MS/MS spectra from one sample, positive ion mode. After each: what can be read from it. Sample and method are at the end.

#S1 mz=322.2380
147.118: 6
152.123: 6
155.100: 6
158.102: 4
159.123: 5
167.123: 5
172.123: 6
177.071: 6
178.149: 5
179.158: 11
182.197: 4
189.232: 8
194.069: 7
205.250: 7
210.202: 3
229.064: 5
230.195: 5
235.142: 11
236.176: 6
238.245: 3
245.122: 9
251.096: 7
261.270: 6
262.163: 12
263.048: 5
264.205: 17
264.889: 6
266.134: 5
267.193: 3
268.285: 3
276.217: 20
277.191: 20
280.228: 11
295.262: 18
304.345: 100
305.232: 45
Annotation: Best ion formula, uncertain: C19H32NO3+. Much of the strong signal is not assigned to this ion. Retention 10.2 min.

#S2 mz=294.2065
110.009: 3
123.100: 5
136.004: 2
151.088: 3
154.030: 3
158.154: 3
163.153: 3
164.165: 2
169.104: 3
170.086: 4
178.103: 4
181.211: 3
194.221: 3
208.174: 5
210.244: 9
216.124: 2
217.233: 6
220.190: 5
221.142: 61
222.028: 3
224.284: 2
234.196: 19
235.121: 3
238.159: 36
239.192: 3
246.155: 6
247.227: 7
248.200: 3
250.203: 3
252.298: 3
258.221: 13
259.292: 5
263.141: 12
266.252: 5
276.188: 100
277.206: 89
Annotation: Best ion formula, uncertain: C17H28NO3+. Retention 10.0 min.

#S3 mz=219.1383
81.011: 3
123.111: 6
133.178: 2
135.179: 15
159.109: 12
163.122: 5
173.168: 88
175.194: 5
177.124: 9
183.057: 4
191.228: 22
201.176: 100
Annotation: Ion formula C14H19O2+; adduct and structure open. A better scan would help confirm this. Much of the strong signal is not assigned to this ion. Retention 10.1 min.

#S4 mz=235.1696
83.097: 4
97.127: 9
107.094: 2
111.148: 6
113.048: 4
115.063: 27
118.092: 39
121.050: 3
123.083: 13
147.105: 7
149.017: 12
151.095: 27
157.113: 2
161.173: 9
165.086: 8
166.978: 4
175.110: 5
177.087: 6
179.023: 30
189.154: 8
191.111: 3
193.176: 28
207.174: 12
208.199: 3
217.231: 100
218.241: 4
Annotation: Best ion formula, uncertain: C15H23O2+. A better scan would help confirm this. Much of the strong signal is not assigned to this ion. Retention 9.7 min.

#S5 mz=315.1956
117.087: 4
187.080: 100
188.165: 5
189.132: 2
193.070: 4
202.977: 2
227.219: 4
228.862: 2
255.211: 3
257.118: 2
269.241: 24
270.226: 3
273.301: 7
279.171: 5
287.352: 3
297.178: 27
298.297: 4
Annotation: Ion formula C20H27O3+; adduct and structure open. A better scan would help confirm this. Much of the strong signal is not assigned to this ion. Retention 10.0 min.

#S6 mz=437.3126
210.185: 11 = C13H24NO+
227.212: 6 = C13H27N2O+
308.197: 85 = C16H26N3O3+
374.244: 49 = C21H32N3O3+ (loss of C2H9NO)
392.255: 100 = C21H34N3O4+ (loss of C2H7N)
Annotation: Best ion formula, uncertain: C23H41N4O4+. Estimated probability 0.54. Retention 9.8 min.

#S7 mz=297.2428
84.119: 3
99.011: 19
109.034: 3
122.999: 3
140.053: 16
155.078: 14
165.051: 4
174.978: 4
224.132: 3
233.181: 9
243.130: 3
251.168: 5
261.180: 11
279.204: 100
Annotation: Ion formula C18H33O3+; adduct and structure open. A better scan would help confirm this. Much of the strong signal is not assigned to this ion. Retention 10.2 min.

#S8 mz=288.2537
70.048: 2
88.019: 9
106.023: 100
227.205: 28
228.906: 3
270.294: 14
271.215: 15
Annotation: Best ion formula, uncertain: C16H34NO3+. Much of the strong signal is not assigned to this ion. Retention 10.3 min.

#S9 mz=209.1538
95.085: 2 = C7H11+
103.054: 1 = C8H7+
105.033: 1 = C7H5O+
107.086: 2 = C8H11+
109.101: 2 = C8H13+
111.080: 1 = C7H11O+ (loss of C6H10O)
115.054: 5
121.101: 3 = C9H13+ (loss of C4H8O2)
123.117: 1 = C9H15+ (loss of C4H6O2)
125.096: 3 = C8H13O+ (loss of C5H8O)
131.049: 12
135.081: 1 = C9H11O+ (loss of C4H10O)
135.117: 3 = C10H15+ (loss of C3H6O2)
137.133: 1 = C10H17+ (loss of C3H4O2)
139.076: 1 = C8H11O2+ (loss of C5H10)
139.112: 1 = C9H15O+ (loss of C4H6O)
149.096: 1 = C10H13O+ (loss of C3H8O)
149.133: 2 = C11H17+ (loss of C2H4O2)
151.149: 1 = C11H19+ (loss of C2H2O2)
153.091: 3 = C9H13O2+ (loss of C4H8)
153.127: 4 = C10H17O+ (loss of C3H4O)
163.148: 5 = C12H19+ (loss of CH2O2)
165.164: 1 = C12H21+ (loss of CO2)
167.107: 2 = C10H15O2+ (loss of C3H6)
167.144: 1 = C11H19O+ (loss of C2H2O)
173.133: 1 = C13H17+ (loss of 2 H2O)
181.101: 1
181.160: 1
191.085: 2
191.106: 1
191.143: 5 = C13H19O+ (loss of H2O)
191.180: 2
193.017: 1
207.032: 1
209.154: 100 = precursor
Annotation: C13H21O2+; most likely C13H20O2 as [M+H]+. No structure assigned. Estimated probability 0.75. Retention 9.9 min.

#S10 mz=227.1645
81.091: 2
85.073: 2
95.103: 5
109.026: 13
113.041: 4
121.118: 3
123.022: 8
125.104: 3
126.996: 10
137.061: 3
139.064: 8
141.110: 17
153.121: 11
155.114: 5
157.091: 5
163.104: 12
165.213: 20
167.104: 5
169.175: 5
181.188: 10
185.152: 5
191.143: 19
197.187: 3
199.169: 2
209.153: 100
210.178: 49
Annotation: Best ion formula, uncertain: C13H23O3+. Much of the strong signal is not assigned to this ion. Retention 9.7 min.

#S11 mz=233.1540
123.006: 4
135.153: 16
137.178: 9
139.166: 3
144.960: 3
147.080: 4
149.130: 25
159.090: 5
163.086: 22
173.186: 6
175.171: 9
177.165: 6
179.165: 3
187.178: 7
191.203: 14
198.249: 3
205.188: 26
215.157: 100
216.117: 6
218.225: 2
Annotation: Best ion formula, uncertain: C15H21O2+. A better scan would help confirm this. Much of the strong signal is not assigned to this ion. Retention 10.4 min.

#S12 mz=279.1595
95.085: 10 = C7H11+
105.033: 6 = C7H5O+
109.101: 24 = C8H13+
111.079: 7
121.101: 12 = C9H13+
123.080: 10 = C8H11O+
123.117: 18 = C9H15+
135.117: 11 = C10H15+
137.096: 29 = C9H13O+
137.132: 10 = C10H17+
139.111: 9 = C9H15O+
149.023: 41 = C8H5O3+
149.060: 23 = C9H9O2+
149.133: 9 = C11H17+
151.111: 14 = C10H15O+
151.148: 11 = C11H19+
163.111: 7 = C11H15O+
165.127: 6 = C11H17O+
165.164: 8 = C12H21+
166.058: 10
173.132: 6 = C13H17+
191.143: 8 = C13H19O+ (loss of C3H4O3)
193.159: 12 = C13H21O+ (loss of C3H2O3)
203.179: 11
209.153: 7 = C13H21O2+ (loss of C3H2O2)
218.937: 6
219.175: 13
221.118: 16 = C13H17O3+ (loss of C3H6O)
221.191: 7
222.120: 81
223.123: 100
233.154: 17 = C15H21O2+ (loss of CH2O2)
243.174: 7
243.210: 13
261.184: 15
261.221: 42
Annotation: Best ion formula, uncertain: C16H23O4+. Estimated probability 0.73. Retention 9.9 min.

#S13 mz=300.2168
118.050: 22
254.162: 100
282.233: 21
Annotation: Ion formula C16H30NO4+; adduct and structure open. A better scan would help confirm this. Retention 10.2 min.

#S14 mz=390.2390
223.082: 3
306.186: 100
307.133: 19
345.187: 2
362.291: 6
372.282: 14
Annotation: Ion formula C21H32N3O4+; adduct and structure open. A better scan would help confirm this. Retention 10.3 min.

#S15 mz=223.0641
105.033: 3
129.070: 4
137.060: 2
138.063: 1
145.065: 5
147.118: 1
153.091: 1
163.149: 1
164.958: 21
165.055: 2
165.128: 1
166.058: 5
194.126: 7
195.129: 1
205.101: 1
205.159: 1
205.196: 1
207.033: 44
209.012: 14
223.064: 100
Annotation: Reads as siloxane background ion. Estimated probability 0.95. Retention 10.4 min.

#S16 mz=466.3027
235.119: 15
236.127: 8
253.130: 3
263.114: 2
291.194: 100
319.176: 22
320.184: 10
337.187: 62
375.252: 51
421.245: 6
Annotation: Formula: undetermined. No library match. Retention 10.1 min.

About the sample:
Sample origin: Homo sapiens
Mass spectrometer: LTQ Orbitrap Velos
Preparation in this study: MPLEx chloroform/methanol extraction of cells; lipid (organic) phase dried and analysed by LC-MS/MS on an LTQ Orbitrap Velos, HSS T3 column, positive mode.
This injection: time: 12 h; material: primary lung fibroblasts; treatment: icMERS-CoV infection; method: lipidomics LC-MS/MS, positive mode, HSS T3, LTQ Orbitrap Velos
Project: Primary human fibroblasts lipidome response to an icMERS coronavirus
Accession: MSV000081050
